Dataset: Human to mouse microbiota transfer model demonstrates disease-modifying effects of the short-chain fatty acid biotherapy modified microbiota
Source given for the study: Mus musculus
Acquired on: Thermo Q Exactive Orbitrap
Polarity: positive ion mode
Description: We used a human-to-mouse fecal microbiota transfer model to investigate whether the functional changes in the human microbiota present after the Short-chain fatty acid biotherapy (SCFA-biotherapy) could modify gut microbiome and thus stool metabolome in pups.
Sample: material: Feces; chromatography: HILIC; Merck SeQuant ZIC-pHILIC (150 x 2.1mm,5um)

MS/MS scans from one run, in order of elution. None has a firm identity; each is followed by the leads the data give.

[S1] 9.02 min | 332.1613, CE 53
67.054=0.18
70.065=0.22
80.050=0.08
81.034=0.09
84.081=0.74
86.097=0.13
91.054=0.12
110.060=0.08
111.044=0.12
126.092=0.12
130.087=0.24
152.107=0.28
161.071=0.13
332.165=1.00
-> Formula candidates: C17H22N3O4+, score 0.94. If right, neutral C17H21N3O4, [M+H]+. Under C17H22N3O4+: fragments: 161.071 C9H9N2O+, 152.107 C9H14NO+, 130.087 C6H12NO2+, 126.092 C7H12NO+, 111.044 C6H7O2+, 110.060 C6H8NO+, 91.054 C7H7+, 86.097 C5H12N+, 84.081 C5H10N+, 81.034 C5H5O+, 80.050 C5H6N+, 70.065 C4H8N+, 67.054 C5H7+. The spectrum may be mixed.

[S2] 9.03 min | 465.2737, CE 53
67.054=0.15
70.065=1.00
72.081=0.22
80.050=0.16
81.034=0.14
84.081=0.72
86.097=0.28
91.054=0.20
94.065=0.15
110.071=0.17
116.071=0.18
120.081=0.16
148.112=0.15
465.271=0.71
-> Small ions: 148.112 C10H14N+, 120.081 C8H10N+, 116.071 C5H10NO2+, 110.071 C5H8N3+, 94.065 C6H8N+, 91.054 C7H7+, 86.097 C5H12N+, 84.081 C5H10N+, 81.034 C5H5O+, 80.050 C5H6N+, 72.081 C4H10N+, 70.065 C4H8N+, 67.054 C5H7+. Often a marker: 120.081 (phenylalanine immonium), 110.071 (histidine immonium), 91.054 (benzyl or tropylium); isomers are possible. The spectrum may be mixed.

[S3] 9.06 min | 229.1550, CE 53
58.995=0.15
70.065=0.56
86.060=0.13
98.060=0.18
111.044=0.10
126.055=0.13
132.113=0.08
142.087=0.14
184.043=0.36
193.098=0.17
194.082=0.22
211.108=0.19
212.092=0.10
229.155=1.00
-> Ion formula probably C11H21N2O3+. Confidence 0.57. The spectrum may be mixed.
Assigned peaks: 229.155: C11H21N2O3+ precursor | 142.087: C7H12NO2+ loss of C4H9NO | 126.055: C6H8NO2+ | 111.044: C6H7O2+ | 98.060: C5H8NO+ | 86.060: C4H8NO+ | 70.065: C4H8N+

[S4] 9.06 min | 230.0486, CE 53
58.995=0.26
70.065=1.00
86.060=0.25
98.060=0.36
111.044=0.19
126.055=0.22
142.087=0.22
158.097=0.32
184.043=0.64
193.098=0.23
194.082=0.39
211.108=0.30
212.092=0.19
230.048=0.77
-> Ion formula probably C9H12NO4S+. Confidence 0.59. The spectrum may be mixed.
Assigned peaks: 230.048: C9H12NO4S+ precursor | 184.043: C8H10NO2S+ loss of CH2O2 | 142.087: C7H12NO2+ loss of C2O2S | 126.055: C6H8NO2+ | 111.044: C6H7O2+ | 98.060: C5H8NO+ | 86.060: C4H8NO+ | 70.065: C4H8N+ | 58.995: C2H3S+

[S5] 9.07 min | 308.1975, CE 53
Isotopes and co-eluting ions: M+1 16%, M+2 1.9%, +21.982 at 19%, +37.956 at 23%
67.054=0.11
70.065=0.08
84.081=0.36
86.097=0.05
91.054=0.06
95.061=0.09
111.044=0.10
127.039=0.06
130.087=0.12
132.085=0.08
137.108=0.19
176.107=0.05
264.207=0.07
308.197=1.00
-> Ion formula probably C16H26N3O3+. Confidence 0.61.
Assigned peaks: 308.197: C16H26N3O3+ precursor | 264.207: C15H26N3O+ loss of CO2 | 176.107: C11H14NO+ | 137.108: C8H13N2+ | 130.087: C6H12NO2+ | 127.039: C6H7O3+ | 111.044: C6H7O2+ | 95.061: C5H7N2+ | 91.054: C7H7+ | 86.097: C5H12N+ | 84.081: C5H10N+ | 70.065: C4H8N+ | 67.054: C5H7+

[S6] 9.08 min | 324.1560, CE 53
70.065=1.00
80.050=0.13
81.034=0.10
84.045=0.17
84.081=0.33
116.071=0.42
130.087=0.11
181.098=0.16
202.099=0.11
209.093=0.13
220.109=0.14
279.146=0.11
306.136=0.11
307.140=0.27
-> Small ions: 130.087 C6H12NO2+, 116.071 C5H10NO2+, 84.081 C5H10N+, 84.045 C4H6NO+, 81.034 C5H5O+, 80.050 C5H6N+, 70.065 C4H8N+. Often a marker: 84.081 (lysine or pipecolate immonium), 84.045 (glutamate or glutamine fragment), 70.065 (proline immonium); isomers are possible. Formula candidates: C15H22N3O5+, score 0.45. The spectrum may be mixed.

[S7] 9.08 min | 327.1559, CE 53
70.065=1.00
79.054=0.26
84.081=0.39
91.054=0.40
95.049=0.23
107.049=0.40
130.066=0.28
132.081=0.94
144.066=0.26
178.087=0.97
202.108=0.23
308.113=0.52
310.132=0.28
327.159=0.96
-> Formula candidates: C15H23N2O6+, score 0.95. If right, neutral C15H22N2O6, [M+H]+. Under C15H23N2O6+: assigned ions: 202.108 C9H16NO4+, 178.087 C10H12NO2+, 144.066 C6H10NO3+, 132.081 C9H10N+, 130.066 C9H8N+, 107.049 C7H7O+, 95.049 C6H7O+, 91.054 C7H7+, 84.081 C5H10N+, 79.054 C6H7+, 70.065 C4H8N+. The spectrum may be mixed.

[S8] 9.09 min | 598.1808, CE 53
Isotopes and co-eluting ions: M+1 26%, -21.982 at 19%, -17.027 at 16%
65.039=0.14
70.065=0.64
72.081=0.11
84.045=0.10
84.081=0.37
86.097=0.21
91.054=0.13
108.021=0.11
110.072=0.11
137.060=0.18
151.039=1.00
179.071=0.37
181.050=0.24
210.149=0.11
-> Small ions: 110.072 C5H8N3+, 91.054 C7H7+, 86.097 C5H12N+, 84.081 C5H10N+, 84.045 C4H6NO+, 72.081 C4H10N+, 70.065 C4H8N+, 65.039 C5H5+. Often a marker: 86.097 (leucine or isoleucine immonium), 84.081 (lysine or pipecolate immonium), 70.065 (proline immonium); isomers are possible. Formula candidates: C30H29N3NaO9+, score 0.36.

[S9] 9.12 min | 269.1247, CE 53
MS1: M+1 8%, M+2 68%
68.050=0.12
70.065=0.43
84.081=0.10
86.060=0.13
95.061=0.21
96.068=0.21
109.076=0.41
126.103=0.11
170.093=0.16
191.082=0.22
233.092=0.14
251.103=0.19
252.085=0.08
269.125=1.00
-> Ion formula probably C11H17N4O4+. Confidence 0.89.
Chance of each structure for C11H16N4O4 [M+H]+: 0.11 Cn1cncc1CC(NC(=O)CCNC=O)C(=O)O (in silico) | 0.89 none of these
Assigned peaks: 269.125: C11H17N4O4+ precursor | 191.082: C10H11N2O2+ loss of CH6N2O2 | 170.093: C7H12N3O2+ loss of C4H5NO2 | 126.103: C6H12N3+ | 109.076: C6H9N2+ | 95.061: C5H7N2+ | 86.060: C4H8NO+ | 84.081: C5H10N+ | 70.065: C4H8N+ | 68.050: C4H6N+

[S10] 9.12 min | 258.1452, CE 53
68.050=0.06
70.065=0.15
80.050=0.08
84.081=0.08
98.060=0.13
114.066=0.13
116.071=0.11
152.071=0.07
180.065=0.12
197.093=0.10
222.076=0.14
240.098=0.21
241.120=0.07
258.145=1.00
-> Small ions: 152.071 C8H10NO2+, 116.071 C5H10NO2+, 114.066 C4H8N3O+, 98.060 C5H8NO+, 84.081 C5H10N+, 80.050 C5H6N+, 70.065 C4H8N+, 68.050 C4H6N+. Often a marker: 84.081 (lysine or pipecolate immonium), 70.065 (proline immonium); isomers are possible. The spectrum may be mixed.

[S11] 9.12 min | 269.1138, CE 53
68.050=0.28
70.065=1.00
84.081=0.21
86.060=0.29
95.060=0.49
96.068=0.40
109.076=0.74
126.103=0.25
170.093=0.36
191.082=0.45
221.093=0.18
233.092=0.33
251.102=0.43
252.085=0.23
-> Neutral losses: H2O to 251.102, 2 H2O to 233.092. Formula candidates: C12H17N2O5+, score 0.95. If right, neutral C12H16N2O5, [M+H]+. Under C12H17N2O5+: fragments: 251.102 C12H15N2O4+, 233.092 C12H13N2O3+, 221.093 C11H13N2O3+, 191.082 C10H11N2O2+, 109.076 C6H9N2+, 95.060 C5H7N2+, 86.060 C4H8NO+, 84.081 C5H10N+, 70.065 C4H8N+, 68.050 C4H6N+. The spectrum may be mixed.

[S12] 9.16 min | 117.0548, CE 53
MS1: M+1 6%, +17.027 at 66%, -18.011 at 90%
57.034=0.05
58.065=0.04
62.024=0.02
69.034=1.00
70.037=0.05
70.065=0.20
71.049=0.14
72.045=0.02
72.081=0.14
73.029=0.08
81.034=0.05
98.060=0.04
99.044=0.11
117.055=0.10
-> Neutral losses: H2O to 99.044, CH2O2 to 71.049. Small ions: 99.044 C5H7O2+, 73.029 C3H5O2+, 71.049 C4H7O+, 69.034 C4H5O+.

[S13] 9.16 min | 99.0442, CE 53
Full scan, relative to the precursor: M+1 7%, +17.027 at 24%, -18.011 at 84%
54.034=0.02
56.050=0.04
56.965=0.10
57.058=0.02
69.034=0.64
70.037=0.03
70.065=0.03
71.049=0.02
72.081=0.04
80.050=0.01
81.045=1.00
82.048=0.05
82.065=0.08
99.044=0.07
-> Composition C5H7O2+; not identified further. This ion alone may not settle the call. Some main peaks are unassigned, so the spectrum may be mixed.

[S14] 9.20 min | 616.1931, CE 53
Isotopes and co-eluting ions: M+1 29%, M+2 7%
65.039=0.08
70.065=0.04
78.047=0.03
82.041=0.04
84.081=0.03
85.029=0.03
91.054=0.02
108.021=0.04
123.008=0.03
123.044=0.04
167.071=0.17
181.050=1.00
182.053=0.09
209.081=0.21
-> Small ions: 167.071 C9H11O3+, 65.039 C5H5+. Formula candidates: C32H30N3O10+, score 0.18.

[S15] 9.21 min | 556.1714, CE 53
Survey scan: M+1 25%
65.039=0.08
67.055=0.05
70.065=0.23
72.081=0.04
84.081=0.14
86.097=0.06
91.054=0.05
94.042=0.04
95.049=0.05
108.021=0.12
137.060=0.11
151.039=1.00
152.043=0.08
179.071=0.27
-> Small ions: 137.060 C8H9O2+, 86.097 C5H12N+, 84.081 C5H10N+, 70.065 C4H8N+, 67.055 C5H7+, 65.039 C5H5+. Often a marker: 70.065 (proline immonium); isomers are possible.

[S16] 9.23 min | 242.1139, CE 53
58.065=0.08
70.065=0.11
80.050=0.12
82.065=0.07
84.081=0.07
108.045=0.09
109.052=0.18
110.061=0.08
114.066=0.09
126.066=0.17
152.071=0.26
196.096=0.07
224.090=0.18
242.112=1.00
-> Small ions: 152.071 C8H10NO2+, 126.066 C5H8N3O+, 114.066 C4H8N3O+, 110.061 C6H8NO+, 108.045 C6H6NO+, 84.081 C5H10N+, 82.065 C5H8N+, 80.050 C5H6N+, 70.065 C4H8N+, 58.065 C3H8N+. Often a marker: 84.081 (lysine or pipecolate immonium), 70.065 (proline immonium); isomers are possible. The spectrum may be mixed.

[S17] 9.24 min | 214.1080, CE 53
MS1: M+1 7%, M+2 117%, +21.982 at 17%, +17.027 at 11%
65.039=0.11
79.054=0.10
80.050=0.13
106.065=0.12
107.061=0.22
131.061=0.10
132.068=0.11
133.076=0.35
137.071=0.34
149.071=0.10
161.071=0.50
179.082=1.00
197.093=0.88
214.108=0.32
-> Ion formula probably C10H16NO4+. This spectrum alone may not be enough to confirm it. Some main peaks are unassigned, so the spectrum may be mixed.

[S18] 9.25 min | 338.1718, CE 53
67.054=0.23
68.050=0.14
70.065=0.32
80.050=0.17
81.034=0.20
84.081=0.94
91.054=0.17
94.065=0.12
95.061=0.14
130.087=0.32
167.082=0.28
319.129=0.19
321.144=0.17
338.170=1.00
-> Ion formula probably C16H24N3O5+. This spectrum alone may not be enough to confirm it. Confidence 0.68. The spectrum may be mixed.
Assigned peaks: 338.170: C16H24N3O5+ precursor | 167.082: C8H11N2O2+ | 130.087: C6H12NO2+ | 95.061: C5H7N2+ | 94.065: C6H8N+ | 91.054: C7H7+ | 84.081: C5H10N+ | 81.034: C5H5O+ | 80.050: C5H6N+ | 70.065: C4H8N+ | 68.050: C4H6N+ | 67.054: C5H7+

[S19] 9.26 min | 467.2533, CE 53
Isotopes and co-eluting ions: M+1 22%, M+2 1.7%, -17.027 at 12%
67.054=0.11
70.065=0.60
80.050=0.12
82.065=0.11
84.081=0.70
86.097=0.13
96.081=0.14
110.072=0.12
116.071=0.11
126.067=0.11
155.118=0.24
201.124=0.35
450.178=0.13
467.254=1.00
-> Small ions: 155.118 C8H15N2O+, 126.067 C5H8N3O+, 116.071 C5H10NO2+, 110.072 C5H8N3+, 96.081 C6H10N+, 86.097 C5H12N+, 84.081 C5H10N+, 82.065 C5H8N+, 80.050 C5H6N+, 70.065 C4H8N+, 67.054 C5H7+. Often a marker: 110.072 (histidine immonium), 86.097 (leucine or isoleucine immonium), 84.081 (lysine or pipecolate immonium); isomers are possible.

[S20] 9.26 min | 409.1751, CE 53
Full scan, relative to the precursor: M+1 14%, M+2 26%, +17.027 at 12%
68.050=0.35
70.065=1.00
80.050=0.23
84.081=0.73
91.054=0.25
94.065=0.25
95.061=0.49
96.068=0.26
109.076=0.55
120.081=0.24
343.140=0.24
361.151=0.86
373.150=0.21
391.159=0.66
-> Small ions: 120.081 C8H10N+, 109.076 C6H9N2+, 95.061 C5H7N2+, 94.065 C6H8N+, 91.054 C7H7+, 84.081 C5H10N+, 80.050 C5H6N+, 70.065 C4H8N+, 68.050 C4H6N+. Often a marker: 120.081 (phenylalanine immonium), 91.054 (benzyl or tropylium), 84.081 (lysine or pipecolate immonium); isomers are possible.

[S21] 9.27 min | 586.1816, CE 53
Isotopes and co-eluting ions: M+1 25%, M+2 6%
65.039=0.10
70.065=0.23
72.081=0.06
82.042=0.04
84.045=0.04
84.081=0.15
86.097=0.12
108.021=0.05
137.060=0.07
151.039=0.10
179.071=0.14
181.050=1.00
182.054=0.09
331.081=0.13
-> Small ions: 86.097 C5H12N+, 84.081 C5H10N+, 72.081 C4H10N+, 70.065 C4H8N+, 65.039 C5H5+. Often a marker: 70.065 (proline immonium); isomers are possible.

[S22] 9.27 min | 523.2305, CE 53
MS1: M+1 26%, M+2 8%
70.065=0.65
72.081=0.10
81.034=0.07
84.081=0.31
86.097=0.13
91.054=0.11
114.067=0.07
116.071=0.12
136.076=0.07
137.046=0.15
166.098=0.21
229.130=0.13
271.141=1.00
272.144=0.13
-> Small ions: 166.098 C8H12N3O+, 137.046 C5H5N4O+, 136.076 C8H10NO+, 116.071 C5H10NO2+, 114.067 C4H8N3O+, 91.054 C7H7+, 86.097 C5H12N+, 84.081 C5H10N+, 81.034 C5H5O+, 72.081 C4H10N+, 70.065 C4H8N+. Often a marker: 84.081 (lysine or pipecolate immonium), 70.065 (proline immonium); isomers are possible. Formula candidates: C26H31N6O6+, score 0.22.

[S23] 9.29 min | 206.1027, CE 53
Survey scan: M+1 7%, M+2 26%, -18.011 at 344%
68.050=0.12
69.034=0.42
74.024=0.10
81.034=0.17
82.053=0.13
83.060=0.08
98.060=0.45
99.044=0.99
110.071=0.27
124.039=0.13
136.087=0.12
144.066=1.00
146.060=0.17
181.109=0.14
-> Ion formula probably C8H16NO5+. Confidence 0.83.
Assigned peaks: 144.066: C6H10NO3+ loss of C2H6O2 | 124.039: C6H6NO2+ loss of C2H10O3 | 99.044: C5H7O2+ | 98.060: C5H8NO+ | 81.034: C5H5O+ | 74.024: C2H4NO2+ | 69.034: C4H5O+ | 68.050: C4H6N+

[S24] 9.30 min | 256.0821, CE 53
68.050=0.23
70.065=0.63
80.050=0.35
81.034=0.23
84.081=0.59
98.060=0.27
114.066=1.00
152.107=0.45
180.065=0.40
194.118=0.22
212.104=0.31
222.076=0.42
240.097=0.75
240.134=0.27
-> Neutral losses: C6H8O6 to 80.050. Small ions: 152.107 C9H14NO+, 114.066 C4H8N3O+, 98.060 C5H8NO+, 84.081 C5H10N+, 81.034 C5H5O+, 80.050 C5H6N+, 70.065 C4H8N+, 68.050 C4H6N+. Often a marker: 84.081 (lysine or pipecolate immonium), 70.065 (proline immonium); isomers are possible. The spectrum may be mixed.

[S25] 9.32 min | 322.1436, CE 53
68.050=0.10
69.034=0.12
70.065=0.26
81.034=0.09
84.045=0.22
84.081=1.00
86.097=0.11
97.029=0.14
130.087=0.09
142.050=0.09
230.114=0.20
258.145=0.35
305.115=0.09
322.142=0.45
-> Likely formula C12H23N3O5S ([M+H]+, ion C12H24N3O5S+). This spectrum alone may not be enough to confirm it. Confidence 0.70. The spectrum may be mixed.
Chance of each structure for C12H23N3O5S [M+H]+: 0.13 COC(=O)C(NC(=O)C(CCSC)NC(=O)CN)C(C)O (in silico) | 0.87 none of these
Assigned peaks: 322.142: C12H24N3O5S+ precursor | 258.145: C11H20N3O4+ loss of CH4OS | 230.114: C9H16N3O4+ loss of C3H8OS | 142.050: C6H8NO3+ | 130.087: C6H12NO2+ | 97.029: C5H5O2+ | 86.097: C5H12N+ | 84.081: C5H10N+ | 84.045: C4H6NO+ | 81.034: C5H5O+ | 70.065: C4H8N+ | 69.034: C4H5O+ | 68.050: C4H6N+

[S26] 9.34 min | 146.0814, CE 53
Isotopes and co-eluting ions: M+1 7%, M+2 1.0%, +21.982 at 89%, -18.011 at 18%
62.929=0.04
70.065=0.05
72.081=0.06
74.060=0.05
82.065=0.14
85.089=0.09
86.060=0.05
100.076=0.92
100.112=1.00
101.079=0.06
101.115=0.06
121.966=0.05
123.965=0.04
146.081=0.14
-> Likely formula C6H11NO3 ([M+H]+, ion C6H12NO3+). Confidence 0.90.
Assigned peaks: 146.081: C6H12NO3+ precursor | 100.076: C5H10NO+ loss of CH2O2 | 86.060: C4H8NO+ loss of C2H4O2 | 82.065: C5H8N+ loss of CH2O2 + H2O | 74.060: C3H8NO+ loss of C3H4O2 | 72.081: C4H10N+ loss of C2H2O3 | 70.065: C4H8N+ loss of C2H4O3

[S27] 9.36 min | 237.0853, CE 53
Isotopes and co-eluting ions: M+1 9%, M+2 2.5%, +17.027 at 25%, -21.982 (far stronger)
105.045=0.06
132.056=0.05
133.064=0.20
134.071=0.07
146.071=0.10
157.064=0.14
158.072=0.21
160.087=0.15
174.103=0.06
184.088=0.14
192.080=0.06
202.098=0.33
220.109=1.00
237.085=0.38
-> Composition C9H14N2NaO4+; not identified further. This ion alone may not settle the call. Some main peaks are unassigned, so the spectrum may be mixed.

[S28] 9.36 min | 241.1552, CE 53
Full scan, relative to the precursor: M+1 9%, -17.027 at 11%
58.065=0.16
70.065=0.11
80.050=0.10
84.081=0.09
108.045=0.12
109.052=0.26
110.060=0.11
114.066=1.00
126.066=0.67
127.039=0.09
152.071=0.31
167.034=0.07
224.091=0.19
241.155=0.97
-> Ion formula probably C12H21N2O3+. This spectrum alone may not be enough to confirm it.

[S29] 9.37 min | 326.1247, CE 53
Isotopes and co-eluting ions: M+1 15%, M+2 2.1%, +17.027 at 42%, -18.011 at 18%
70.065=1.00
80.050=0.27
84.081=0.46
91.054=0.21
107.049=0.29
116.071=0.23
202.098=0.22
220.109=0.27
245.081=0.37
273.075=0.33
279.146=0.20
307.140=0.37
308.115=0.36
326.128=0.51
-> Neutral losses: H2O to 308.115. Formula candidates: C15H20NO7+, score 0.85. If right, neutral C15H19NO7, [M+H]+. Under C15H20NO7+: peaks explained: 273.075 C15H13O5+, 245.081 C14H13O4+, 116.071 C5H10NO2+, 107.049 C7H7O+, 91.054 C7H7+, 84.081 C5H10N+, 80.050 C5H6N+, 70.065 C4H8N+.
